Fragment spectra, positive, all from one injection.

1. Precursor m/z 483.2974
mz=72.082; ab=0.03 / mz=91.054; ab=0.02 / mz=120.081; ab=0.35; annotation=C8H10N+ / mz=129.070; ab=0.03 / mz=129.103; ab=0.06; annotation=C6H13N2O+ / mz=131.087; ab=0.03 / mz=190.126; ab=0.08 / mz=233.133; ab=0.06; annotation=C18H17+ / mz=250.159; ab=1.00; annotation=C18H20N+ / mz=251.163; ab=0.19 / mz=252.165; ab=0.03 / mz=292.170; ab=0.17; annotation=C20H22NO+ / mz=293.173; ab=0.05 / mz=309.196; ab=0.14; annotation=C20H25N2O+ / mz=310.197; ab=0.04 / mz=327.208; ab=0.03 / mz=349.228; ab=0.03 / mz=359.162; ab=0.04 / mz=380.341; ab=0.03 / mz=382.346; ab=0.08 / mz=383.348; ab=0.05 / mz=384.357; ab=0.03 / mz=400.354; ab=0.03 / mz=408.267; ab=0.05 / mz=409.263; ab=0.03 / mz=480.295; ab=0.04 / mz=481.315; ab=0.02
What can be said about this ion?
C27H39N4O4+; most likely C27H38N4O4 as [M+H]+. No structure assigned. Class: Carboxylic acids and derivatives. Estimated probability 0.77. Eluted at 4.4 min.

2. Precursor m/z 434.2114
mz=108.044; ab=0.07; annotation=C6H6NO+ / mz=114.116; ab=0.03 / mz=120.080; ab=0.06; annotation=C8H10N+ (piece *C(N)Cc1ccccc1) / mz=127.122; ab=0.03 / mz=129.070; ab=0.05; annotation=C10H9+ / mz=134.060; ab=0.26; annotation=C8H8NO+ (piece *c1ccc(NC(C)=O)cc1) / mz=144.080; ab=0.03 / mz=146.096; ab=0.05; annotation=C10H12N+ / mz=150.054; ab=0.06; annotation=C8H8NO2+ / mz=156.011; ab=0.03 / mz=158.096; ab=0.03 / mz=162.068; ab=0.09 / mz=164.106; ab=0.02 / mz=198.022; ab=1.00; annotation=C8H8NO3S+ (piece *S(=O)(=O)c1ccc(NC(C)=O)cc1) / mz=199.025; ab=0.13 / mz=200.020; ab=0.04 / mz=200.142; ab=0.02 / mz=202.160; ab=0.05; annotation=C14H20N+ / mz=283.112; ab=0.16; annotation=C13H19N2O3S+ (piece *CN(CC(C)C)S(=O)(=O)c1ccc(NC(C)=O)cc1) / mz=284.111; ab=0.02 / mz=434.210; ab=0.05; annotation=C22H32N3O4S+ precursor
Annotation?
Likely CC(=O)Nc1ccc(S(=O)(=O)N(CC(C)C)CC(O)C(N)Cc2ccccc2)cc1 (C22H31N3O4S, [M+H]+). Class: Benzene and substituted derivatives. Estimated probability 0.77. Eluted at 4.0 min.
Ranked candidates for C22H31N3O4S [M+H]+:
CC(=O)Nc1ccc(S(=O)(=O)N(CC(C)C)CC(O)C(N)Cc2ccccc2)cc1, p=0.77
other, p=0.23

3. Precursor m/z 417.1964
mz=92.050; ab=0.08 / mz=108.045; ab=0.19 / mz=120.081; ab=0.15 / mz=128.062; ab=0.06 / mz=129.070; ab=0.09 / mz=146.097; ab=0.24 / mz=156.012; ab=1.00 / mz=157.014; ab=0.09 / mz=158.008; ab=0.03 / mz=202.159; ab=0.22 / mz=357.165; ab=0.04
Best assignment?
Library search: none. Formula: undetermined. By mass alone: 146.097 C10H12N+, 129.070 C10H9+, 120.081 C8H10N+, 108.045 C6H6NO+, 92.050 C6H6N+. Commonly read as 120.081 (phenylalanine immonium), though other structures fit. Eluted at 4.2 min.

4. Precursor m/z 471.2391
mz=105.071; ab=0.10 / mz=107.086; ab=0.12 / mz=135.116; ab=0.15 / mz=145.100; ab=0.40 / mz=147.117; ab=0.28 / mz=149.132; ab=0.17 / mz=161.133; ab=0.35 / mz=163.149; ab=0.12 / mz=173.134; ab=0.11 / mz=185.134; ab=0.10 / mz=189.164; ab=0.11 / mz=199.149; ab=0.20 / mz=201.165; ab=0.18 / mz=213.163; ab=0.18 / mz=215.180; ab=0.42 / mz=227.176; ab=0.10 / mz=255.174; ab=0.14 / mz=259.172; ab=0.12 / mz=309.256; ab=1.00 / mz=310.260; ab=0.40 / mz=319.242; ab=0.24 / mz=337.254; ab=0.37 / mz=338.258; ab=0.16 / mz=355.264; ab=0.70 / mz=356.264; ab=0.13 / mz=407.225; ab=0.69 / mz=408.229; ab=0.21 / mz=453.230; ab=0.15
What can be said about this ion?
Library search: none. Formula: undetermined. By mass alone: 161.133 C12H17+, 149.132 C11H17+, 147.117 C11H15+. Eluted at 4.7 min.

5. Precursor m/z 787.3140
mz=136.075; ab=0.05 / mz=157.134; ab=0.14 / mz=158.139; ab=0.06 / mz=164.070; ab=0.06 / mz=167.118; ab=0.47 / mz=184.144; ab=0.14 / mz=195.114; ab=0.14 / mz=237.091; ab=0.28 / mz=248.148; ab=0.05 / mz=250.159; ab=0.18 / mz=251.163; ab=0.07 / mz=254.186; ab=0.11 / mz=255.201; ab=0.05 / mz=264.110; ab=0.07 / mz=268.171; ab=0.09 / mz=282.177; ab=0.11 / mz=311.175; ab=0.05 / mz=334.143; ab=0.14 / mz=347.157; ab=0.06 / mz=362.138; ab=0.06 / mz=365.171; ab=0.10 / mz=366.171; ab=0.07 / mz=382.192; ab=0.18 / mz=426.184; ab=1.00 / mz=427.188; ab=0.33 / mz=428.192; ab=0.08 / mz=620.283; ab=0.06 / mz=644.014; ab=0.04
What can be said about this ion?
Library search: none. Formula: undetermined. By mass alone: 167.118 C9H15N2O+, 157.134 C8H17N2O+. Eluted at 4.8 min.

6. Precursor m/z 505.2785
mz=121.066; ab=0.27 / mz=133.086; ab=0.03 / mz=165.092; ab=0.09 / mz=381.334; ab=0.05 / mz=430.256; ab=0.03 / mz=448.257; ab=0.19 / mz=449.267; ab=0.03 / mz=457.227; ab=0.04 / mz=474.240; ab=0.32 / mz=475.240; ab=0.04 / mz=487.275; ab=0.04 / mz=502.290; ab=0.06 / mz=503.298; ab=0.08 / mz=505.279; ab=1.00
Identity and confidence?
Tentative composition C27H38N4NaO4+. Another ion of the same compound would help confirm this. Eluted at 4.4 min.

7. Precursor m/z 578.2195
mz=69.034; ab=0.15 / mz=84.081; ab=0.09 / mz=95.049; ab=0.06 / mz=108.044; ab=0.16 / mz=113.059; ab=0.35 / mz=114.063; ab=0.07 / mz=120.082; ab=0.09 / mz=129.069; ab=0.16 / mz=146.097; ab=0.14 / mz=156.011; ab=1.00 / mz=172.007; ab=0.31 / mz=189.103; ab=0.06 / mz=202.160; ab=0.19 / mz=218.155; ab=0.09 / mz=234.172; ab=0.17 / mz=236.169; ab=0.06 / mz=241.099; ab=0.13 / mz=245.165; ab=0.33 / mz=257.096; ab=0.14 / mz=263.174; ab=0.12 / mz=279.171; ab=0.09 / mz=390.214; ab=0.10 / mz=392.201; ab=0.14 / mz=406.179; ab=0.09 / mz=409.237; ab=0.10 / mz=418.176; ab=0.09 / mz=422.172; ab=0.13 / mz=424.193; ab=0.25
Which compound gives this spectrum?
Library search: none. Formula: undetermined. By mass alone: 95.049 C6H7O+, 84.081 C5H10N+, 69.034 C4H5O+. Eluted at 4.4 min.

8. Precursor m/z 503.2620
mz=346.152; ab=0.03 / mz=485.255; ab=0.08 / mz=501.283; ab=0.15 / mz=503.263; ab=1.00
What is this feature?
Tentative composition C26H40NaO8+. Another ion of the same compound would help confirm this. Eluted at 4.3 min.

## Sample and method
Organism: Homo sapiens
Acquired on: maXis
Preparation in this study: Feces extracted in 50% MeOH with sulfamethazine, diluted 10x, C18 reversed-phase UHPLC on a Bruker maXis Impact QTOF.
Run details: extract: 50% methanol; treatment: with buffer; method: C18 RP-UHPLC, Bruker maXis Impact; clinical group: HIV infection with opioid and methamphetamine addiction; material: feces
Data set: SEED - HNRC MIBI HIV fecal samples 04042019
Keywords: CMI, SEED, HIV, fecal, Human
Accession: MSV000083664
